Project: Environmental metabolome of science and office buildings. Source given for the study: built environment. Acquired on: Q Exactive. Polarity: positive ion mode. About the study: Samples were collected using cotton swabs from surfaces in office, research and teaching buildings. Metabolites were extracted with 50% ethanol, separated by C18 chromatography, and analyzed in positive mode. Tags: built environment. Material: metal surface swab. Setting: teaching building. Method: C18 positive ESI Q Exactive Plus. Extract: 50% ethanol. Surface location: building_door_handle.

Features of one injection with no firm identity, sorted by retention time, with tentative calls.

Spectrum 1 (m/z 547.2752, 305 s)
strong (>30%): 83.0854 [C6H11+] 125.0958 [C8H13O+] 175.0965 [C8H15O4+] 189.1120 [C9H17O4+] 213.1117 [C11H17O4+] 227.1273 [C12H19O4+] 383.2054 [C20H31O7+ loss of C6H12O5] 401.2168 [C20H33O8+ loss of C6H10O4] 547.2714 [C26H43O12+ (precursor)]
medium (5-30%): 89.0596 [C4H9O2+] 97.1011 [C7H13+] 101.0597 [C5H9O2+] 107.0853 [C8H11+] 111.0803 [C7H11O+] 153.0908 [C9H13O2+] 157.0856 [C8H13O3+] 185.0806 [C9H13O4+] 231.1207 245.1373 [C12H21O5+] 359.1701 [C17H27O8+ loss of C9H16O4] 373.1860 [C18H29O8+ loss of C8H14O4] 529.2638 [C26H41O11+ loss of H2O]
Call: Tentative composition C26H43O12+. Another ion of the same compound would help confirm this. (p = 0.66)

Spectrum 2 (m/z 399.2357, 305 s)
strong (>30%): 67.0543 [C5H7+] 97.1011 [C7H13+] 109.1011 [C8H13+] 125.0959 [C8H13O+] 189.1119 [C9H17O4+] 227.1274 [C12H19O4+ loss of C9H16O3] 399.2372 [C21H35O7+ (precursor)]
medium (5-30%): 55.0545 [C4H7+] 81.0698 [C6H9+] 83.0854 [C6H11+] 91.0541 [C7H7+] 93.0698 [C7H9+] 95.0854 [C7H11+] 107.0854 [C8H11+] 111.0802 [C7H11O+] 119.0854 [C9H11+] 135.0802 [C9H11O+] 137.0959 [C9H13O+] 153.0906 [C9H13O2+] 155.1065 [C9H15O2+] 171.1015 [C9H15O3+] 173.1171 [C9H17O3+]
Call: Likely formula C21H34O7 ([M+H]+, ion C21H35O7+). This scan alone may not settle the call. (p = 0.79)

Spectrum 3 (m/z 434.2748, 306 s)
strong (>30%): 109.1011 [C8H13+] 125.0959 [C8H13O+] 189.1119 [C9H17O4+] 227.1274 [C12H19O4+] 229.1430 [C12H21O4+] 245.1379 [C12H21O5+ loss of C9H19NO3] 399.2371 [C21H35O7+ loss of H2O + NH3]
medium (5-30%): 67.0534 [C5H7+] 81.0688 [C6H9+] 95.0843 97.1011 [C7H13+] 107.0854 [C8H11+] 155.0700 [C8H11O3+] 155.1063 [C9H15O2+] 173.0812 [C8H13O4+] 173.1171 [C9H17O3+] 314.2400 335.1821 337.0230 393.0861 400.2407 417.2167
Call: Likely formula C21H36O8 ([M+NH4]+, ion C21H40NO8+). (p = 0.97)

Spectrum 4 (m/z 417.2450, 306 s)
strong (>30%): 417.2463 [C17H33N6O6+ (precursor)]
medium (5-30%): 99.0440 [C5H7O2+] 167.0701 [C9H11O3+] 181.0493 [C9H9O4+] 193.1222 [C12H17O2+] 211.1326 [C12H19O3+]
weak (<5%): 85.0647 [C5H9O+] 97.1011 [C7H13+] 101.0596 [C5H9O2+] 109.1010 [C8H13+] 113.0595 [C6H9O2+] 125.0959 [C8H13O+] 133.1010 [C10H13+] 155.0701 [C8H11O3+] 173.0596 [C11H9O2+] 173.0808 [C8H13O4+] 175.1114 [C12H15O+] 189.1119 [C9H17O4+] 227.1274 [C12H19O4+ loss of C5H14N6O2] 229.1426 [C12H21O4+ loss of C5H12N6O2] 245.1381 [C12H21O5+ loss of C5H12N6O] 399.2406
Call: Tentative composition C17H33N6O6+. This spectrum alone may not be enough to confirm it. (p = 0.54)

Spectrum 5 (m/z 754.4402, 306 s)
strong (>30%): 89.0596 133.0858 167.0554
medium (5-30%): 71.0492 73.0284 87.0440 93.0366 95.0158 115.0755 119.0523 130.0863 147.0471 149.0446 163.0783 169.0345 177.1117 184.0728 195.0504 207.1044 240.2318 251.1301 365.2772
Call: Fragments with one fitting formula: 149.0446 C5H9O5+, 133.0858 C6H13O3+, 130.0863 C6H12NO2+, 115.0755 C6H11O2+, 89.0596 C4H9O2+, 87.0440 C4H7O2+, 73.0284 C3H5O2+, 71.0492 C4H7O+. Formula: undetermined. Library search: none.

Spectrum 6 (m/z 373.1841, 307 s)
strong (>30%): 155.0700 [C8H11O3+] 173.0806 [C8H13O4+] 373.1851 [C18H29O8+ (precursor)]
medium (5-30%): 55.0545 [C4H7+] 83.0490 [C5H7O+] 101.0596 [C5H9O2+] 111.0439 [C6H7O2+] 129.0544 [C6H9O3+] 147.0650 [C6H11O4+] 183.1015 [C10H15O3+ loss of C8H14O5] 227.1273 [C12H19O4+ loss of C6H10O4] 245.1379 [C12H21O5+ loss of C6H8O3]
weak (<5%): 71.0491 81.0699 83.0855 85.0648 95.0854 125.0959 127.0753 156.0738 174.0840 240.2318
Call: Likely formula C18H28O8 ([M+H]+, ion C18H29O8+). (p = 0.85).
Structure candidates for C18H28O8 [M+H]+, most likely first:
  O=C1CCCCC(=O)OCCOC(=O)CCCCC(=O)OCCCCO1 (in silico): 0.12
  O=C1CCCCC(=O)OCCCCOC(=O)CCC(=O)OCCCCO1 (in silico): 0.03
  other: 0.85

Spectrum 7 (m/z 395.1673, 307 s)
strong (>30%): 395.1665 [C18H28NaO8+ (precursor)]
medium (5-30%): 107.0854 [C8H11+] 125.0959 [C8H13O+] 127.1116 [C8H15O+] 155.1064 [C9H15O2+] 171.1378 [C10H19O2+] 377.2692
weak (<5%): 71.0491 [C4H7O+] 81.0699 [C6H9+] 85.0647 [C5H9O+] 91.0541 [C7H7+] 93.0698 [C7H9+] 95.0854 [C7H11+] 99.0440 [C5H7O2+] 109.1010 [C8H13+] 123.0804 [C8H11O+] 165.1270 [C11H17O+] 189.1272 [C13H17O+] 209.1530 [C13H21O2+ loss of C5H7NaO6] 221.1532 [C14H21O2+ loss of C4H7NaO6] 295.2263 359.2576
Call: Likely formula C18H28O8 ([M+Na]+, ion C18H28NaO8+). Another ion of the same compound would help confirm this. (p = 0.87)

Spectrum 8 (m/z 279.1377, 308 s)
strong (>30%): 107.0490 [C7H7O+ loss of C12H12O] 131.0490 [C9H7O+ loss of C10H12O] 132.0570 [C9H8O+•] 237.0907 [C16H13O2+ loss of C3H6] 279.1363 [C19H19O2+ (precursor)]
medium (5-30%): 67.0542 [C5H7+] 81.0698 [C6H9+ loss of C13H10O2] 93.0698 [C7H9+ loss of C12H10O2] 95.0853 [C7H11+ loss of C12H8O2] 103.0541 [C8H7+ loss of C11H12O2] 107.0854 [C8H11+ loss of C11H8O2] 109.0647 [C7H9O+ loss of C12H10O] 109.1011 [C8H13+ loss of C11H6O2] 117.0697 [C9H9+ loss of C10H10O2] 119.0852 [C9H11+ loss of C10H8O2] 121.1010 [C9H13+ loss of C10H6O2] 133.0650 [C9H9O+ loss of C10H10O] 149.0231 185.0959 [C13H13O+ loss of C6H6O] 211.0752 [C14H11O2+ loss of C5H8] 225.0908 [C15H13O2+ loss of C4H6] 261.1834
Call: Tentative composition C19H19O2+. (p = 0.68)

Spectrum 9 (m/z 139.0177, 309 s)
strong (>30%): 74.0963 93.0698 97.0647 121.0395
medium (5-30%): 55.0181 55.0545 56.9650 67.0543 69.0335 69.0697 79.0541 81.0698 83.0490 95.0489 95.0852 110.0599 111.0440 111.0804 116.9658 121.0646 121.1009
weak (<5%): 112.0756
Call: Fragments with one fitting formula: 55.0545 C4H7+. Formula: undetermined. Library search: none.

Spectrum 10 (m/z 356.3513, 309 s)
strong (>30%): 356.3516 [C22H46NO2+ (precursor)]
medium (5-30%): 95.0854 [C7H11+] 155.1428 [C10H19O+]
weak (<5%): 58.0654 [C3H8N+] 69.0699 [C5H9+] 71.0491 [C4H7O+] 71.0854 [C5H11+] 81.0698 [C6H9+] 83.0854 [C6H11+] 91.0541 [C7H7+] 93.0698 [C7H9+] 99.0803 [C6H11O+] 107.0854 [C8H11+] 135.1166 [C10H15+] 156.1463 167.1064 168.1098 184.2056 [C12H26N+ loss of C10H20O2] 186.2213 [C12H28N+ loss of C10H18O2] 200.2006 [C12H26NO+ loss of C10H20O] 202.2162 [C12H28NO+ loss of C10H18O] 240.2319 [C15H30NO+ loss of C7H16O]
Call: Tentative composition C22H46NO2+. (p = 0.56)

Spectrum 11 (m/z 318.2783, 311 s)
strong (>30%): 91.0541 [C7H7+] 318.2794 [C21H36NO+ (precursor)]
medium (5-30%): 58.0654 [C3H8N+] 71.0491 [C4H7O+] 81.0698 [C6H9+] 87.0440 95.0854 [C7H11+] 101.0597 109.1011 [C8H13+] 111.0440 115.0388 129.0544 134.0962 [C9H12N+ loss of C12H24O] 147.0649 149.1323 [C11H17+ loss of C10H19NO] 155.1428 [C10H19O+ loss of C11H17N] 167.1428 [C11H19O+ loss of C10H17N] 226.2162 [C14H28NO+ loss of C7H8]
weak (<5%): 69.0699 [C5H9+] 83.0854 [C6H11+] 153.1272 [C10H17O+ loss of C11H19N] 183.1743 [C12H23O+ loss of C9H13N]
Call: Tentative composition C21H36NO+. (p = 0.81)

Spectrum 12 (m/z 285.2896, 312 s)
strong (>30%): 240.2317 [C15H30NO+ loss of C2H7N] 285.2895 [C17H37N2O+ (precursor)]
medium (5-30%): 137.0595 241.2351
weak (<5%): 86.0963 120.0806 150.0911
Call: Likely N-[3-(Dimethylamino)propyl]dodecanamide, CCCCCCCCCCCC(=O)NCCCN(C)C or a close isomer (C17H36N2O, [M+H]+). (p = 0.76).
Structure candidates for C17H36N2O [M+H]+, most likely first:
  N-[3-(Dimethylamino)propyl]dodecanamide, CCCCCCCCCCCC(=O)NCCCN(C)C: 0.76
  other: 0.24

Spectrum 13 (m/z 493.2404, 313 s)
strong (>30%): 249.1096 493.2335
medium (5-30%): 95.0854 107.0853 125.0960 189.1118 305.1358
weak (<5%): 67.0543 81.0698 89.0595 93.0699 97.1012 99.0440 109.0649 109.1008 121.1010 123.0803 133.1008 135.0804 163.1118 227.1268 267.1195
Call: Fragments with one fitting formula: 163.1118 C11H15O+, 135.0804 C9H11O+, 133.1008 C10H13+, 125.0960 C8H13O+, 123.0803 C8H11O+, 121.1010 C9H13+, 109.1008 C8H13+, 109.0649 C7H9O+, 107.0853 C8H11+, 99.0440 C5H7O2+, 97.1012 C7H13+, 95.0854 C7H11+, 93.0699 C7H9+, 89.0595 C4H9O2+, 81.0698 C6H9+, 67.0543 C5H7+. Tentative formulas, best first: C24H38NaO9+ 0.31. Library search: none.

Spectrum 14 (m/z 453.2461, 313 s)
strong (>30%): 227.1274 [C12H19O4+] 453.2481 [C24H37O8+ (precursor)]
medium (5-30%): 55.0545 [C4H7+] 59.0494 [C3H7O+] 81.0698 [C6H9+] 83.0854 [C6H11+] 87.0439 [C4H7O2+] 89.0596 [C4H9O2+] 93.0698 [C7H9+] 95.0854 [C7H11+] 97.1010 [C7H13+] 107.0854 [C8H11+] 109.1011 [C8H13+] 121.1011 [C9H13+] 125.0959 [C8H13O+] 135.1167 [C10H15+] 145.1007 [C11H13+] 163.1115 [C11H15O+] 181.1221 [C11H17O2+] 189.1117 [C9H17O4+] 209.1151 265.1406
Call: Tentative composition C24H37O8+. Another ion of the same compound would help confirm this. (p = 0.65)

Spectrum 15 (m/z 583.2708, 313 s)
strong (>30%): 583.2682 [C27H44NaO12+ (precursor)]
medium (5-30%): 125.0959 [C8H13O+] 183.0627 [C7H12NaO4+] 197.0782 [C8H14NaO4+] 211.0938 [C9H16NaO4+] 227.1274 [C12H19O4+] 395.1657 [C18H28NaO8+ loss of C9H16O4] 409.1819 [C19H30NaO8+ loss of C8H14O4] 423.1976 [C20H32NaO8+ loss of C7H12O4]
weak (<5%): 81.0698 [C6H9+] 83.0854 [C6H11+] 95.0854 [C7H11+] 97.1011 [C7H13+] 107.0854 [C8H11+] 111.0803 [C7H11O+] 123.0801 [C8H11O+] 143.0703 [C7H11O3+] 153.0905 [C9H13O2+] 175.0965 [C8H15O4+] 189.1118 [C9H17O4+] 199.0962 [C10H15O4+] 213.1117 [C11H17O4+]
Call: Tentative composition C27H44NaO12+. (p = 0.56)

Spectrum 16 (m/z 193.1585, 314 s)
strong (>30%): 93.0698 [C7H9+ loss of C6H12O] 135.1166 [C10H15+ loss of C3H6O]
medium (5-30%): 81.0698 [C6H9+ loss of C7H12O] 95.0853 [C7H11+ loss of C6H10O] 105.0698 [C8H9+ loss of C5H12O] 107.0854 [C8H11+ loss of C5H10O] 119.0853 [C9H11+ loss of C4H10O] 133.0647 133.1010 [C10H13+ loss of C3H8O] 136.1201 147.1166 [C11H15+ loss of C2H6O] 152.0161 161.0595 175.1479 [C13H19+ loss of H2O] 193.1584 [C13H21O+ (precursor)]
weak (<5%): 59.0494 [C3H7O+ loss of C10H14] 91.0540 109.1009 135.0439 135.0809 153.0546 175.1119
Call: Likely formula C13H20O ([M+H]+, ion C13H21O+). (p = 0.78).
Structure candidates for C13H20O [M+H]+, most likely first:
  Ionone, CC(=O)C=CC1C(C)=CCCC1(C)C: 0.05
  1-(3-methyl-6-prop-1-en-2-ylcyclohex-2-en-1-yl)propan-2-one, C=C(C)C1CCC(C)=CC1CC(C)=O: 0.05
  pseudoionone, CC(=O)C=CC=C(C)CCC=C(C)C: 0.04
  other: 0.86

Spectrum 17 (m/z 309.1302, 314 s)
strong (>30%): 309.1305 [C14H22NaO6+ (precursor)]
medium (5-30%): 95.0854 [C7H11+] 99.0803 [C6H11O+] 126.0218 159.0414 [C8H8NaO2+ loss of C6H14O4] 273.1846 291.1945
weak (<5%): 57.0701 [C4H9+] 59.0493 [C3H7O+] 71.0855 [C5H11+] 81.0698 [C6H9+] 85.0647 [C5H9O+] 93.0699 [C7H9+] 95.0491 [C6H7O+] 99.0439 [C5H7O2+] 107.0854 [C8H11+] 109.1010 [C8H13+] 121.1008 [C9H13+ loss of C5H9NaO6] 123.0801 [C8H11O+ loss of C6H11NaO5] 193.1223 [C12H17O2+ loss of C2H5NaO4] 205.1221 [C13H17O2+ loss of CH5NaO4] 223.1317 [C13H19O3+ loss of CH3NaO3]
Call: Tentative composition C14H22NaO6+. (p = 0.56)

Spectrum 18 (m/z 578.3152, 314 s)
strong (>30%): 125.0959 [C8H13O+] 189.1120 [C9H17O4+] 213.1118 [C11H17O4+] 227.1275 [C12H19O4+] 373.1850 [C18H29O8+]
medium (5-30%): 83.0854 [C6H11+] 97.1011 [C7H13+] 111.0803 [C7H11O+] 143.0701 [C7H11O3+] 175.0964 [C8H15O4+] 199.0964 [C10H15O4+] 231.1219 [C11H19O5+] 245.1378 [C12H21O5+] 355.1736 [C18H27O7+] 383.2058 [C20H31O7+ loss of C7H17NO5] 387.2006 [C19H31O8+ loss of C8H17NO4] 397.2214 [C21H33O7+ loss of C6H15NO5] 401.2166 [C20H33O8+ loss of C7H15NO4] 415.2322 [C21H35O8+ loss of C6H13NO4] 505.3347 525.2682 [C27H41O10+ loss of 2 H2O + NH3] 543.2794 [C27H43O11+ loss of H2O + NH3]
Call: Tentative composition C27H48NO12+.

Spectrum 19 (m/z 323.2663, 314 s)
strong (>30%): 262.2138 [C15H29NNaO+ loss of C2H7NO] 323.2664 [C17H36N2NaO2+ (precursor)]
medium (5-30%): 69.0698 [C5H9+] 81.0698 [C6H9+] 93.0699 [C7H9+] 95.0854 [C7H11+] 99.0802 [C6H11O+] 107.0852 [C8H11+] 125.0595 [C7H9O2+ loss of C10H27N2Na] 153.0910 [C9H13O2+ loss of C8H23N2Na] 165.0903 263.2177 303.2407 305.1740 305.2101
weak (<5%): 71.0855 [C5H11+] 91.0541 [C7H7+] 99.0439 [C5H7O2+] 109.0645 [C7H9O+] 109.1011 [C8H13+] 123.0803 [C8H11O+] 161.0961
Call: [M+Na]+ of C17H36N2O2; a weak lead is lauramidopropyl dimethylamine oxide, CCCCCCCCCCCC(=O)NCCC[N+](C)(C)[O-] or something close to it. Class: Fatty Acyls. Another ion of the same compound would help confirm this. (p = 0.69)

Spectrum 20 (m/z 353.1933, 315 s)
strong (>30%): 155.1428 [C10H19O+ loss of C7H11NaO5] 353.1926 [C17H30NaO6+ (precursor)]
medium (5-30%): 58.0654 71.0491 [C4H7O+] 81.0698 [C6H9+] 91.0541 [C7H7+] 93.0698 [C7H9+] 95.0855 [C7H11+] 217.1353
weak (<5%): 57.0701 [C4H9+] 67.0543 [C5H7+] 69.0699 [C5H9+] 97.0649 [C6H9O+] 99.0439 [C5H7O2+] 107.0854 [C8H11+] 109.1011 [C8H13+] 111.0804 [C7H11O+] 121.1011 [C9H13+] 123.0803 [C8H11O+] 184.2064 200.2004 335.2208
Call: Likely formula C17H30O6 ([M+Na]+, ion C17H30NaO6+). Another ion of the same compound would help confirm this. (p = 0.84)

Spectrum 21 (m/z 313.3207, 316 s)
strong (>30%): 240.2319 [C15H30NO+ loss of C4H11N]
medium (5-30%): 69.0699 [C5H9+] 81.0698 [C6H9+] 83.0854 [C6H11+] 91.0541 [C7H7+] 95.0854 [C7H11+] 97.1011 [C7H13+] 111.0803 [C7H11O+] 125.0960 [C8H13O+ loss of C11H28N2] 175.0964 189.1119 241.2353 313.3214 [C19H41N2O+ (precursor)]
weak (<5%): 55.0545 67.0543 93.0698 107.0854 109.1010 121.1010 139.0751 149.0232 253.2157
Call: Likely formula C19H41N2O ([M]+, ion C19H41N2O+). (p = 0.71)

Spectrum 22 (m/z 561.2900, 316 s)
strong (>30%): 125.0960 [C8H13O+] 189.1119 [C9H17O4+] 227.1275 [C12H19O4+]
medium (5-30%): 59.0493 [C3H7O+] 83.0854 [C6H11+] 97.1011 [C7H13+] 101.0596 [C5H9O2+] 107.0854 [C8H11+] 111.0440 [C6H7O2+] 129.0544 [C6H9O3+] 153.0908 [C9H13O2+] 171.1014 [C9H15O3+] 185.0809 [C9H13O4+] 213.1118 [C11H17O4+] 228.1312 245.1378 [C12H21O5+] 355.1749 [C18H27O7+] 373.1852 [C18H29O8+ loss of C9H16O4] 397.2216 [C21H33O7+ loss of C6H12O5] 415.2320 [C21H35O8+ loss of C6H10O4] 525.2666 [C27H41O10+ loss of 2 H2O] 543.2857
Call: Tentative composition C27H45O12+.
